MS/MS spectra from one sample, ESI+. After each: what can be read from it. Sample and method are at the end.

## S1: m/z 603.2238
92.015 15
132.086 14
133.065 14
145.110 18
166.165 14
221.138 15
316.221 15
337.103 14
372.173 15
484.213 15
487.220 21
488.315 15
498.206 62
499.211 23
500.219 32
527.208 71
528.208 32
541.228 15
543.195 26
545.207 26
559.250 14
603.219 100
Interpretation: No confident formula. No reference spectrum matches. Retention 7.9 min.

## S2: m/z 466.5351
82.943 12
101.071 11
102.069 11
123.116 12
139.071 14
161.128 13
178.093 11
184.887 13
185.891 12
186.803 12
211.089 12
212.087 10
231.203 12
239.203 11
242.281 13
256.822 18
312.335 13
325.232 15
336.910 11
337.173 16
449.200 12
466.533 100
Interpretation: Tentative composition C32H68N+. This scan alone may not settle the call. Much of the strong signal is not assigned to this ion. Retention 9.2 min.

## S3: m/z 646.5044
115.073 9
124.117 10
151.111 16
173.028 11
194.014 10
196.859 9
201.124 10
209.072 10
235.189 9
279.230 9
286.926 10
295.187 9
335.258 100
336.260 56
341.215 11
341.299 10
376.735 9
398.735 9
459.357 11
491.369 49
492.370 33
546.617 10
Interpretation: Tentative composition C39H68NO6+. (p = 0.81). Retention 10.5 min.
Peak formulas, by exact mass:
  492.370 = C29H50NO5+ (loss of C10H18O)
  341.215 = C25H27N+•
  335.258 = C21H35O3+
  235.189 = C12H27O4+
  151.111 = C10H15O+

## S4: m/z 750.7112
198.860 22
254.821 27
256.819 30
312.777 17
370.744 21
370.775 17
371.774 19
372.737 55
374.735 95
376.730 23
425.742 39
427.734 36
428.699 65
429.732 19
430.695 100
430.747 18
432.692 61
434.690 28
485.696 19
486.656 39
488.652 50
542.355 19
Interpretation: Tentative composition C51H92NO2+. Much of the strong signal is not assigned to this ion. Retention 10.5 min.

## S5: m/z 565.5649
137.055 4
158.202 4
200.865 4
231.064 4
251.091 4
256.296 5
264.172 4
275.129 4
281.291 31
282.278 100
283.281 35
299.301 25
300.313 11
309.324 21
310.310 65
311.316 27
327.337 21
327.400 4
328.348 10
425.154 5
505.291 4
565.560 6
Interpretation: Ion formula C36H73N2O2+; adduct and structure open. This scan alone may not settle the call. Retention 10.6 min.

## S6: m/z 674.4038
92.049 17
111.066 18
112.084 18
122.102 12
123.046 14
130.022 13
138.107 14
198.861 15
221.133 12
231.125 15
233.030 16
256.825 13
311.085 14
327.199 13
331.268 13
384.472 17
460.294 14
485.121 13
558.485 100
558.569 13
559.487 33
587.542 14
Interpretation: By mass alone: 111.066 C4H7N4+, 92.049 C6H6N+. No confident formula. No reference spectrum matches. Retention 10.6 min.

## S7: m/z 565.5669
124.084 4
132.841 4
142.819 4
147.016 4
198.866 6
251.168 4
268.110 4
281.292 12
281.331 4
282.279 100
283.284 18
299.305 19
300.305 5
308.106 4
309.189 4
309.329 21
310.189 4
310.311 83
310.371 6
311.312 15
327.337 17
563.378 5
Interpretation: Likely N-[2-(hexadecanoylamino)ethyl]octadecanamide, CCCCCCCCCCCCCCCCCC(=O)NCCNC(=O)CCCCCCCCCCCCCCC or a close isomer (C36H72N2O2, [M+H]+). Likely class: Fatty Acyls. This scan alone may not settle the call. (p = 0.73). Retention 10.6 min.
Structure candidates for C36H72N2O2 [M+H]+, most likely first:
  N-[2-(hexadecanoylamino)ethyl]octadecanamide, CCCCCCCCCCCCCCCCCC(=O)NCCNC(=O)CCCCCCCCCCCCCCC, p=73%
  something else, p=27%
Peak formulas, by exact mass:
  327.337 = C20H43N2O+
  310.311 = C20H40NO+
  299.305 = C18H39N2O+
  282.279 = C18H36NO+

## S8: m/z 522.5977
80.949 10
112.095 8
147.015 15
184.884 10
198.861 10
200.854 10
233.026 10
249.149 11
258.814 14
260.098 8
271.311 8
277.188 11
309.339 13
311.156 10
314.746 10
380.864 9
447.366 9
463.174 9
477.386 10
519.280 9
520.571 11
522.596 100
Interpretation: Tentative composition C36H76N+. Retention 10.9 min.

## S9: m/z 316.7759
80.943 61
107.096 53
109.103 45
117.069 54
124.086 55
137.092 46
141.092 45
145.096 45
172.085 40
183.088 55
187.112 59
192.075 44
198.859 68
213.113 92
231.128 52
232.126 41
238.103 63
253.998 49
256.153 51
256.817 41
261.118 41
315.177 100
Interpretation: No confident formula. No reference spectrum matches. Retention 12.0 min.

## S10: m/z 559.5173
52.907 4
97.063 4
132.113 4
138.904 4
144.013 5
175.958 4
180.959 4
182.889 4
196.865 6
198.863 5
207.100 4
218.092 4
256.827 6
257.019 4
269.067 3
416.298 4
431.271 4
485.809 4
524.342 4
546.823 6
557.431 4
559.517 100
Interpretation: Tentative composition C34H68N2NaO2+. This ion alone may not settle the call. Retention 12.2 min.

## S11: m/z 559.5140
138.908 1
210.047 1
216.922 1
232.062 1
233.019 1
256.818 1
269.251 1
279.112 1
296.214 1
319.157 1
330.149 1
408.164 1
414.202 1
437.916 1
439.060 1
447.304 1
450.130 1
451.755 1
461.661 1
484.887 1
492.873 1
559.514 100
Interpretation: Tentative composition C34H68N2NaO2+. This ion alone may not settle the call. Retention 12.2 min.

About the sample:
Species named by the depositors: Porites
Acquired on: maXis
Method: maXis QTOF
Data set: Coral Interface Metabolomics
